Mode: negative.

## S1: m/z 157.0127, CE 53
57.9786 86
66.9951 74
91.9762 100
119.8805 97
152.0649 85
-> Likely inorganic or metal-containing ion. (p = 0.65). Retention time: 27 s.

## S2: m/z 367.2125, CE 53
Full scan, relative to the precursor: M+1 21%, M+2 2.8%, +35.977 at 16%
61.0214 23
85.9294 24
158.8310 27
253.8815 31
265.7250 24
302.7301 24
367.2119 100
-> Best ion formula, uncertain: C20H31O6-. This scan alone may not settle the call. Much of the strong signal is not assigned to this ion. Retention time: 79 s.

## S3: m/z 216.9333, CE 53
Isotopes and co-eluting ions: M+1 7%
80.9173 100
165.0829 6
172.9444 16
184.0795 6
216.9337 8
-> Likely inorganic or metal-containing ion. (p = 0.65). Retention time: 79 s.

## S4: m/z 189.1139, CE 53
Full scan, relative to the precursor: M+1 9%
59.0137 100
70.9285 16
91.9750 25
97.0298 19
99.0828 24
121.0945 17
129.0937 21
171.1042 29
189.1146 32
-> Neutral losses: H2O to 171.1042, C2H4O2 to 129.0937. Retention time: 90 s.

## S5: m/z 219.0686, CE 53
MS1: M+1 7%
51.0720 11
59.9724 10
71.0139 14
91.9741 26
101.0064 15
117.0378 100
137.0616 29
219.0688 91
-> Candidate ion formulas, none certain: C9H15O4S- (score 0.32, explains 67%). Retention time: 168 s.

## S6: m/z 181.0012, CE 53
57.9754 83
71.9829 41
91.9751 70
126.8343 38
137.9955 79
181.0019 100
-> Likely inorganic or metal-containing ion. (p = 0.65). Retention time: 181 s.

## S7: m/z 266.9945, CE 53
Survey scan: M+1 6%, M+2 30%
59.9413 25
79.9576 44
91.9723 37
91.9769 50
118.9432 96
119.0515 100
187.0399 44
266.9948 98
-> Neutral losses: SO3 to 187.0399. Best ion formula, uncertain: C9H8NaO6S-. This ion alone may not settle the call. Retention time: 191 s.

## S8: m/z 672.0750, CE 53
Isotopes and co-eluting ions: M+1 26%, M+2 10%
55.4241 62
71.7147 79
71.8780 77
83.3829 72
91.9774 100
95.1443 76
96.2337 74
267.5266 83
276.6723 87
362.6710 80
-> Likely inorganic or metal-containing ion. This scan alone may not settle the call. (p = 0.78). Retention time: 269 s.

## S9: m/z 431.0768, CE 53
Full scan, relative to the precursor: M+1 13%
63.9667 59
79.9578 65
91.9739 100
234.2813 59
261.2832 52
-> Likely inorganic or metal-containing ion. (p = 0.65). Retention time: 289 s.

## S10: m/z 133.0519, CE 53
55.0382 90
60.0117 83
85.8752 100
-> Best ion formula, uncertain: C6H5N4-. The spectrum may be mixed. Retention time: 296 s.

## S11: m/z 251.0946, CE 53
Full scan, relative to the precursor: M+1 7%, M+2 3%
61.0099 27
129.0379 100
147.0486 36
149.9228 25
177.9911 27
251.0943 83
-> Candidate ion formulas, none certain: C10H19O5S- (score 0.35, explains 51%). Retention time: 315 s.

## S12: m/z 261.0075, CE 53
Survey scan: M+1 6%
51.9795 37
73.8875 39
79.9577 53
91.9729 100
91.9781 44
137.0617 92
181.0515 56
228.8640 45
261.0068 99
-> Likely inorganic or metal-containing ion. (p = 0.65). Retention time: 336 s.

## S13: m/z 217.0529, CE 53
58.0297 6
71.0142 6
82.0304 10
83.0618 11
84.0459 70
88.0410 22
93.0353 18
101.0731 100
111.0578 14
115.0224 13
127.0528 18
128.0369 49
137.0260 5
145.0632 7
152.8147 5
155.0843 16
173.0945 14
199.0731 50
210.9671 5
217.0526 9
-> No confident match or formula. The spectrum may be mixed. Retention time: 366 s.

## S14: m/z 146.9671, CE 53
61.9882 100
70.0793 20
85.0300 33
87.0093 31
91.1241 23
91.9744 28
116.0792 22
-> No annotation. The spectrum may be mixed. Retention time: 405 s.

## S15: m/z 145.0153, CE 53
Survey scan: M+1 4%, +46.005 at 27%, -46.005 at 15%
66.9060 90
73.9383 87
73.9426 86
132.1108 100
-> Likely inorganic or metal-containing ion. (p = 0.65). Retention time: 446 s.

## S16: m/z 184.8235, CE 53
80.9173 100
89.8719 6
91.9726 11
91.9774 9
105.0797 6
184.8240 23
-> Likely inorganic or metal-containing ion. (p = 0.65). Retention time: 469 s.

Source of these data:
Organism or sample type: Rattus norvegicus
Acquired on: Thermo Q Exactive Orbitrap
Preparation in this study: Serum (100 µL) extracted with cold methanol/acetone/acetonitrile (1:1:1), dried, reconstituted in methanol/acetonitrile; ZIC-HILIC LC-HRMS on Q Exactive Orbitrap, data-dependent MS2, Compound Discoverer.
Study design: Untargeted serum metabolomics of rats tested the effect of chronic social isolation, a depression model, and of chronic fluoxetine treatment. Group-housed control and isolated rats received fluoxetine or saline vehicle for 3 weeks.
Time: 3 weeks treatment
Health: chronic social isolation (depression model)
Material: serum
Treatment: vehicle (saline)
Data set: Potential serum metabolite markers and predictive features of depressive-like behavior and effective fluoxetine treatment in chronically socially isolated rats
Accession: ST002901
